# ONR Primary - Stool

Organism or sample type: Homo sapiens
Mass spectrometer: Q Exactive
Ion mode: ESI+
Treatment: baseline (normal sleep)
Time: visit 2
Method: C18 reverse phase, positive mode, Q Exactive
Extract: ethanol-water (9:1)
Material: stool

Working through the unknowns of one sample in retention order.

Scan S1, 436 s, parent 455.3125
81.0702 2 C6H9+
109.1007 2 C8H13+
133.1012 2 C10H13+
300.1265 1
355.2608 18 C22H36NaO2+
455.3127 100 C27H44NaO4+ precursor
Tentative composition C27H44NaO4+.
Structure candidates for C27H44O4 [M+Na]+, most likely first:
  Calcitetrol, C=C1C(=CC=C2CCCC3(C)C2CCC3C(C)CCC(O)C(C)(C)O)CC(O)CC1O, p=30%
  other, p=70%

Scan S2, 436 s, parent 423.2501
152.9946 23 C3H6O5P+
162.9790 22 C4H4O5P+
180.9895 100 C4H6O6P+
199.0000 5 C4H8O7P+
237.0521 10 C8H14O6P+
[M+H]+ of C20H39O7P; best candidate, uncertain: dibutyl 2-dibutoxyphosphorylbutanedioate, CCCCOC(=O)CC(C(=O)OCCCC)P(=O)(OCCCC)OCCCC.
Structure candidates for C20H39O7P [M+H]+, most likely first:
  dibutyl 2-dibutoxyphosphorylbutanedioate, CCCCOC(=O)CC(C(=O)OCCCC)P(=O)(OCCCC)OCCCC, p=64%
  other, p=36%

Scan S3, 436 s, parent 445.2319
177.0286 5 C4H11NaO4P+
179.0677 17 C8H12NaO3+
259.0337 15 C8H13NaO6P+
287.1016 6 C11H21NaO5P+
315.0962 20 C12H21NaO6P+
333.1078 5 C12H23NaO7P+
343.1645 8 C15H29NaO5P+
371.1589 5 C16H29NaO6P+ (loss of C4H10O)
389.1695 18 C16H31NaO7P+ (loss of C4H8)
445.2321 100 C20H39NaO7P+ precursor
[M+Na]+ of C20H39O7P; best candidate, uncertain: dibutyl 2-dibutoxyphosphorylbutanedioate, CCCCOC(=O)CC(C(=O)OCCCC)P(=O)(OCCCC)OCCCC. Likely class: Organic phosphonic acids and derivatives.
Structure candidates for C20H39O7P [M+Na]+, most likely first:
  dibutyl 2-dibutoxyphosphorylbutanedioate, CCCCOC(=O)CC(C(=O)OCCCC)P(=O)(OCCCC)OCCCC, p=54%
  CC(C)COC(=O)CC(C(=O)OCC(C)C)P(=O)(OCC(C)C)OCC(C)C (in silico), p=6%
  other, p=40%

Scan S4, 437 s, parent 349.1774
67.0546 5 C5H7+
86.0964 5
95.0858 6 C7H11+
152.9950 64 C3H6O5P+
162.9790 33 C4H4O5P+
180.9896 100 C4H6O6P+
Tentative composition C16H30O6P+. Another ion of the same compound would help confirm this.

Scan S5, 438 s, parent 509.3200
81.0700 20 C6H9+
89.0596 13 C4H9O2+
95.0857 21 C7H11+
97.1012 12 C7H13+
98.9842 59 H4O4P+
109.1013 11 C8H13+
125.0963 10 C8H13O+
155.0103 100 C3H8O5P+
173.0209 27 C3H10O6P+
229.0468 15 C6H14O7P+
A weak lead: LPG O-19:2, C25H49O8P, [M+H]+.

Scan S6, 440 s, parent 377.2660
57.0703 18 C4H9+
71.0858 20 C5H11+
85.1013 14 C6H13+
89.0597 47
133.0860 20
151.0970 2 C6H15O4+
195.1228 11
377.2661 100 C21H38NaO4+ precursor
Probably MG 18:2, C21H38O4, as [M+Na]+. Another ion of the same compound would help confirm this.

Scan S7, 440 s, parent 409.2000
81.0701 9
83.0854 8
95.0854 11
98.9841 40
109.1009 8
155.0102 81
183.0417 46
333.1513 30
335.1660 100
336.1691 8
Low-mass fragments fit 109.1009 C8H13+, 95.0854 C7H11+, 83.0854 C6H11+, 81.0701 C6H9+. Formula: undetermined. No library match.

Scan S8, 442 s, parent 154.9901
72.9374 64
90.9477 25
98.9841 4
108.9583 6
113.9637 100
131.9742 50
Reads as inorganic or metal-containing ion.
